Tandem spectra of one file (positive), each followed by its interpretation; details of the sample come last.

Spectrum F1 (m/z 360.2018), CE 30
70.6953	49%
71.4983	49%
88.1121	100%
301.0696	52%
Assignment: Ion formula probably C17H30NO7+. Another ion of the same compound would help confirm this. Some main peaks are unassigned, so the spectrum may be mixed. The spectrum may be mixed. Elutes at 784 s.

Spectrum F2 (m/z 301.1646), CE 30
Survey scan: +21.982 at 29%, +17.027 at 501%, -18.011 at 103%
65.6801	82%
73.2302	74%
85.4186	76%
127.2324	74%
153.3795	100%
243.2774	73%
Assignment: Ion formula probably C15H25O6+. Another ion of the same compound would help confirm this. Some main peaks are unassigned, so the spectrum may be mixed. Elutes at 784 s.

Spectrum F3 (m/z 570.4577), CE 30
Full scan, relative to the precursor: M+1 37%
67.6411	22%
89.0596	100% [C4H9O2+]
101.5662	24%
133.0863	84% [C6H13O3+]
177.1120	37% [C8H17O4+]
Assignment: C29H64NO9+; most likely C29H60O9 as [M+NH4]+. No structure assigned. Class: Organooxygen compounds. Elutes at 784 s.
Possible structures for C29H60O9 [M+NH4]+ (probability): CCCCCCCCCCCC(C)OCCOCCOCCOCCOCCOCCOCCOCCO: 26%; CCCCCCCCCCCCCOCCOCCOCCOCCOCCOCCOCCOCCO: 14%; CCCCCCCCCCC(CC)OCCOCCOCCOCCOCCOCCOCCOCCO (in silico): 4%; CCCCCCC(CCCCCC)OCCOCCOCCOCCOCCOCCOCCOCCO (in silico): 3%; something else: 53%

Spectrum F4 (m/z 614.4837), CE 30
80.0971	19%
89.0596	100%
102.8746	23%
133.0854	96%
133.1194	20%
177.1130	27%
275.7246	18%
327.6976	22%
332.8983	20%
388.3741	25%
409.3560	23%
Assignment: Ion formula probably C31H68NO10+. Elutes at 784 s.

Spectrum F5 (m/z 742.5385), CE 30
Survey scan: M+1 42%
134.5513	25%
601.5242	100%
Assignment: Ion formula probably C41H77NO8P+. A better scan would help confirm this. Elutes at 784 s.

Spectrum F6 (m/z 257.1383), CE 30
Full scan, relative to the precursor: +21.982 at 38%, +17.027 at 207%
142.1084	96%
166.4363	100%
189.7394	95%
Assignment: Ion formula probably C13H21O5+. Another ion of the same compound would help confirm this. Elutes at 784 s.

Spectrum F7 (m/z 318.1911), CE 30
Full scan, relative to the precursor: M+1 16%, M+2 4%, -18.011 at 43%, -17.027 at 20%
58.0514	37%
81.0454	49%
97.0642	51% [C6H9O+]
99.0443	100% [C5H7O2+]
101.0599	84% [C5H9O2+]
109.1009	40% [C8H13+]
232.1580	40%
270.7480	38%
Assignment: Ion formula probably C15H28NO6+. Elutes at 785 s.

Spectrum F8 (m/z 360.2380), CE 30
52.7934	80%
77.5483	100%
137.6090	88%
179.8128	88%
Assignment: Ion formula probably C18H34NO6+. Another ion of the same compound would help confirm this. Some main peaks are unassigned, so the spectrum may be mixed. The spectrum may be mixed. Elutes at 785 s.

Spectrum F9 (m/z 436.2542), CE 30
59.0604	16%
65.5703	16%
149.0229	100% [C8H5O3+]
167.0335	26% [C8H7O4+]
210.5245	15%
Assignment: Ion formula probably C20H38NO9+. Another ion of the same compound would help confirm this. The spectrum may be mixed. Elutes at 785 s.

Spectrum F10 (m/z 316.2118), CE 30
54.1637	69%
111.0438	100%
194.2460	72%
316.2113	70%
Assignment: Ion formula probably C16H30NO5+. A better scan would help confirm this. The spectrum may be mixed. Elutes at 785 s.

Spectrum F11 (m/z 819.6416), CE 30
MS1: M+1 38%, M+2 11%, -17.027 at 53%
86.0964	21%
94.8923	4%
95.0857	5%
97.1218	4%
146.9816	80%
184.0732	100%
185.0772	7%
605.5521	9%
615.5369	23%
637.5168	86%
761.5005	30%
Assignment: Small ions: 95.0857 C7H11+, 86.0964 C5H12N+. Elutes at 785 s.

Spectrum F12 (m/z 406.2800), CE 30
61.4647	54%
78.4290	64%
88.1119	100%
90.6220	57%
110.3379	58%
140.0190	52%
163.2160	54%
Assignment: Ion formula probably C20H40NO7+. A better scan would help confirm this. Some main peaks are unassigned, so the spectrum may be mixed. The spectrum may be mixed. Elutes at 786 s.

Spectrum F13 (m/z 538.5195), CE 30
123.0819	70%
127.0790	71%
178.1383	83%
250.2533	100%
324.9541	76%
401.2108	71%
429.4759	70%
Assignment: Ion formula C34H68NO3+; adduct and structure open. A better scan would help confirm this. Some main peaks are unassigned, so the spectrum may be mixed. The spectrum may be mixed. Elutes at 786 s.

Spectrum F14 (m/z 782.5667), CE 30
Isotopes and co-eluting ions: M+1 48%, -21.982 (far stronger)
86.0963	21% [C5H12N+]
95.0856	4% [C7H11+]
97.1016	2%
109.1007	2%
123.1167	2%
146.9817	100% [C2H5NaO4P+]
184.0738	7%
239.2385	2%
399.0571	2%
467.2563	3%
577.5189	30% [C37H69O4+]
578.5225	3%
599.5012	59%
599.6233	3%
600.5004	8%
723.4946	33% [C39H73NaO8P+ (C3H9N lost)]
724.4998	4%
782.5685	25% [precursor]
Assignment: Likely the lipid PC 34:1 (C42H82NO8P, [M+Na]+). Elutes at 786 s.

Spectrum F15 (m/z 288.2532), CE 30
53.8183	14%
61.4876	14%
79.2451	15%
88.0758	28% [C4H10NO+]
106.0860	100% [C4H12NO2+ (C12H22O lost)]
210.3999	16%
227.1998	23% [C14H27O2+ (C2H7NO lost)]
Assignment: Lauryl diethanolamide, CCCCCCCCCCCC(=O)N(CCO)CCO or a close isomer (C16H33NO3, [M+H]+). Class: Fatty Acyls. Elutes at 786 s.
Possible structures for C16H33NO3 [M+H]+ (probability): Lauryl diethanolamide, CCCCCCCCCCCC(=O)N(CCO)CCO: 16%; something else: 84%

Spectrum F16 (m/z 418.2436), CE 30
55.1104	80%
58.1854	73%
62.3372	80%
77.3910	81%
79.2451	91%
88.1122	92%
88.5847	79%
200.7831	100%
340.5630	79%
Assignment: Ion formula probably C20H36NO8+. A better scan would help confirm this. Some main peaks are unassigned, so the spectrum may be mixed. The spectrum may be mixed. Elutes at 787 s.

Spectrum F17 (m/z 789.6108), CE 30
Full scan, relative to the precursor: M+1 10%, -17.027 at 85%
86.0965	4%
104.1071	2%
124.9997	3%
184.0732	100% [C5H15NO4P+]
185.0766	34%
186.0775	22%
186.0994	1%
187.0809	3%
789.6066	2% [precursor]
Assignment: Ion formula probably C43H86N2O8P+. Elutes at 787 s.

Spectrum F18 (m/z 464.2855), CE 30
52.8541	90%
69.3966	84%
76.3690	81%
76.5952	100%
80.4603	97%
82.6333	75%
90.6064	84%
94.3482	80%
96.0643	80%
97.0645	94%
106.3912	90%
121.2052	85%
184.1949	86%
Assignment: Ion formula probably C22H42NO9+. Another ion of the same compound would help confirm this. Some main peaks are unassigned, so the spectrum may be mixed. The spectrum may be mixed. Elutes at 787 s.

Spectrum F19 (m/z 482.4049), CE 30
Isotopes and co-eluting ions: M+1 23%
82.0041	28% [C4H2O2+•]
89.0598	100%
105.0922	26%
133.0860	88%
233.2258	29% [C17H29+]
333.9902	32%
350.0969	25%
Assignment: C25H56NO7+; most likely C25H52O7 as [M+NH4]+. No structure assigned. Class: Organooxygen compounds. A better scan would help confirm this. Elutes at 787 s.
Possible structures for C25H52O7 [M+NH4]+ (probability): CCCCCCCCCCCCCOCCOCCOCCOCCOCCOCCO: 30%; CCCCCCCCCCCC(C)OCCOCCOCCOCCOCCOCCO (in silico): 4%; CC(C)CCCCCCCCCCOCCOCCOCCOCCOCCOCCO: 3%; something else: 63%

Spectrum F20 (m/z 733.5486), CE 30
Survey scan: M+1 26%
91.0062	5%
184.0734	100% [C5H15NO4P+]
544.1075	6%
591.5228	10% [C33H72N2O4P+ (C6H6O4 lost)]
592.5284	27% [C37H70NO4+ (C2H8NO4P lost)]
628.9714	6%
Assignment: Ion formula probably C39H78N2O8P+. A better scan would help confirm this. Elutes at 787 s.

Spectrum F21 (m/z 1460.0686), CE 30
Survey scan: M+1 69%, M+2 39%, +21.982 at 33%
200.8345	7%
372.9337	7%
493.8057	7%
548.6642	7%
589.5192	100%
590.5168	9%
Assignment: Ion formula probably C80H153N2O16P2+. Another ion of the same compound would help confirm this. Some main peaks are unassigned, so the spectrum may be mixed. Elutes at 787 s.

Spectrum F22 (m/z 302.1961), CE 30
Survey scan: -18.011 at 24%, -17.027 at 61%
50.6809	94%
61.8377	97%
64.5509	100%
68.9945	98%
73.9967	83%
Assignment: Ion formula probably C15H28NO5+. A better scan would help confirm this. Some main peaks are unassigned, so the spectrum may be mixed. Elutes at 788 s.

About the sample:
Source: Caenorhabditis elegans
Mass spectrometer: Thermo Orbitrap ID-X Tribrid
Medium: NGM plates with OP50, 51 mM NaCl
Time: day 1 adult
Material: whole worms (day 1 adults)
Genotype: osm-8(dr170) mutant
Method: positive mode lipidomics, C18
Sample: sample source: C.Elegans tissue
Project: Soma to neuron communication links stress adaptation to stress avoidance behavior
